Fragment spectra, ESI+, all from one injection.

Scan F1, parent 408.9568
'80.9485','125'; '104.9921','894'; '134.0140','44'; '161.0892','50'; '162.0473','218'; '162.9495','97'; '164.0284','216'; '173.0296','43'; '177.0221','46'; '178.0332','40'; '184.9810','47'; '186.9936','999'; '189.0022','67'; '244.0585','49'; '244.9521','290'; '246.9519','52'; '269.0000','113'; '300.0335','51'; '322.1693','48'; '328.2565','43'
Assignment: Likely salt cluster ion: C8H12O8ClNa6+. RT 770 s.

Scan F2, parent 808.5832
'86.0948','94'; '95.0895','83'; '127.1450','50'; '146.9822','999' = C2H5NaO4P+; '162.8870','50'; '184.0708','168'; '249.0361','56'; '266.2553','81'; '289.0630','54'; '376.1842','52'; '467.2515','54' = C23H41NaO6P+; '505.2084','59'; '603.5400','290'; '604.5446','108'; '605.5452','92'; '625.5192','413'; '626.5223','174'; '627.5239','108'; '749.5046','531' = C41H75NaO8P+ (C3H9N lost); '750.5102','294'; '752.5237','56' = C40H76NNaO8P+ (C4H8 lost); '808.5832','823' = precursor
Assignment: The ion is C44H84NNaO8P+. Class: Glycerophospholipids. RT 776 s.

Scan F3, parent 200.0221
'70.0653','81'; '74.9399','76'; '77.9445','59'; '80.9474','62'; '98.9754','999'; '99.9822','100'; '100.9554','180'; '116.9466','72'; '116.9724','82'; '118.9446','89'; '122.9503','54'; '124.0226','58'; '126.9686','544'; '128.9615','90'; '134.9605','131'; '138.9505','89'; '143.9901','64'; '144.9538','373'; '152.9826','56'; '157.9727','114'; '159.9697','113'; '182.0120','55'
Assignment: Reads as inorganic or metal-containing ion. RT 800 s.

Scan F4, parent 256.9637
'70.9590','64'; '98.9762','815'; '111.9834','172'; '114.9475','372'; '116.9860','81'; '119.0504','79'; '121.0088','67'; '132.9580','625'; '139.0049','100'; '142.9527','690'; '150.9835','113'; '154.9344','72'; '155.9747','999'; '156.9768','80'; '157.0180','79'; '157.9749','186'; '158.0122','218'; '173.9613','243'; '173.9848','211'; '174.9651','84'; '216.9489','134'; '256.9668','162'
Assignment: Reads as inorganic or metal-containing ion. RT 817 s.

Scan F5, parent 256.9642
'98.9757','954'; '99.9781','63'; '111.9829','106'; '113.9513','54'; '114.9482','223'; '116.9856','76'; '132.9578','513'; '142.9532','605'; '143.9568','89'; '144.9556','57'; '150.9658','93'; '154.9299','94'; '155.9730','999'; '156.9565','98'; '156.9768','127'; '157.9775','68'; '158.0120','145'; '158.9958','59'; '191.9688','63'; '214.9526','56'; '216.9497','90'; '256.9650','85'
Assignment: Reads as inorganic or metal-containing ion. RT 818 s.

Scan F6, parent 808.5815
'86.0964','69' = C5H12N+; '109.1004','71' = C8H13+; '146.9809','631' = C2H5NaO4P+; '149.1434','34'; '157.0908','34'; '182.8943','39'; '184.0704','113'; '249.0584','26'; '255.0422','36'; '265.2532','61' = C18H33O+; '467.2630','36'; '534.6273','26'; '603.5372','214'; '604.5367','36'; '625.5174','582'; '626.5214','191'; '627.5210','74'; '749.5102','479' = C41H75NaO8P+ (C3H9N lost); '750.5105','251'; '750.6441','29'; '751.5119','159'; '808.5815','999' = precursor
Assignment: The ion is C44H84NNaO8P+. RT 774 s.

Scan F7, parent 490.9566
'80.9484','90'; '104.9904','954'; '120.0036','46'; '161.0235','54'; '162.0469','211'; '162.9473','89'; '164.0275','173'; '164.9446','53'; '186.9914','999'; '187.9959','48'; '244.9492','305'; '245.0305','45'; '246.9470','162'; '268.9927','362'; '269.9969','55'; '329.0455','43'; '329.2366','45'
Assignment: Likely salt cluster ion: C10H15O10ClNa7+. RT 769 s.

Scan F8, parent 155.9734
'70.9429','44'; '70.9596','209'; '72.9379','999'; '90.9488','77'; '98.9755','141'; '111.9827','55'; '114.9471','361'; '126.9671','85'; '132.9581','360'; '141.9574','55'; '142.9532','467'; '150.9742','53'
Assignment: Reads as inorganic or metal-containing ion. RT 827 s.

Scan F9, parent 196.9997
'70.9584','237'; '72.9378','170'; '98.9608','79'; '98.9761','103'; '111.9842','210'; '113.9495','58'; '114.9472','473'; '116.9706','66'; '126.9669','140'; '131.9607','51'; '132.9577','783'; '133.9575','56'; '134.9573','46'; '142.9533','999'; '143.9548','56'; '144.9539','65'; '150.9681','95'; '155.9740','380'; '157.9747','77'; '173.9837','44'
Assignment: Reads as inorganic or metal-containing ion. RT 828 s.

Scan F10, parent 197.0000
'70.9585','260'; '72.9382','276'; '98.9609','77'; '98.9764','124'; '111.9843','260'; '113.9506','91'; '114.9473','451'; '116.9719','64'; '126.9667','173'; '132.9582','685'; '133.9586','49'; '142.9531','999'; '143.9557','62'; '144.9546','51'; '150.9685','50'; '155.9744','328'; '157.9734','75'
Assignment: Reads as inorganic or metal-containing ion. RT 825 s.

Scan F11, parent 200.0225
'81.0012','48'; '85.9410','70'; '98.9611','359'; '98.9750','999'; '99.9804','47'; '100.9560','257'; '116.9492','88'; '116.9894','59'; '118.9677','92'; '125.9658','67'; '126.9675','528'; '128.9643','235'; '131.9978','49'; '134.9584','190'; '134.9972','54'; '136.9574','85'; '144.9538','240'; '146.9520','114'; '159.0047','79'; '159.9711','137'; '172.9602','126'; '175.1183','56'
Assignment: Reads as inorganic or metal-containing ion. RT 798 s.

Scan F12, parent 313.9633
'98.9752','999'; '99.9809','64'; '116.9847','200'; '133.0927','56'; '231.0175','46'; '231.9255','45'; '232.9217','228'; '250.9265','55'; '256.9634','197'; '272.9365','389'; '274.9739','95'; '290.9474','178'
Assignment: Reads as inorganic or metal-containing ion. RT 828 s.

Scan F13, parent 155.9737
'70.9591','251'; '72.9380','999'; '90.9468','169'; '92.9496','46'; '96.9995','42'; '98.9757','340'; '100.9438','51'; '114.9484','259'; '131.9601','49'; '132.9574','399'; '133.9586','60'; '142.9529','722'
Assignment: Reads as inorganic or metal-containing ion. RT 826 s.

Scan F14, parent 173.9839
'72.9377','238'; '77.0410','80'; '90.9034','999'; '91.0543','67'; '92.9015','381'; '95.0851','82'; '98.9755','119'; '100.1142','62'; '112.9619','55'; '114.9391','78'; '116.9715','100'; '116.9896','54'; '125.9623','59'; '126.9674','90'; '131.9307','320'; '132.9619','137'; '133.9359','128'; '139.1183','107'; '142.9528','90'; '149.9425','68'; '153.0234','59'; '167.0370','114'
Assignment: Reads as inorganic or metal-containing ion. RT 825 s.

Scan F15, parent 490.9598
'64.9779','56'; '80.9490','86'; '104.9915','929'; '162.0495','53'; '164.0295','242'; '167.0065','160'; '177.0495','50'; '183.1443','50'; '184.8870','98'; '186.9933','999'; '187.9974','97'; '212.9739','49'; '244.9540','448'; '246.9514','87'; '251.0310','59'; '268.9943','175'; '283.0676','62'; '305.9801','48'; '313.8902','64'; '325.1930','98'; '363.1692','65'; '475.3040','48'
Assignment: Likely salt cluster ion: C10H15O10ClNa7+. A better scan would help confirm this. RT 771 s.

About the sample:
Mass spectrometer: impact
Time: 72 h
Run type: medium control
Medium: SCFM2 artificial sputum medium
Setting: static 24-well plate, 37 C
Project: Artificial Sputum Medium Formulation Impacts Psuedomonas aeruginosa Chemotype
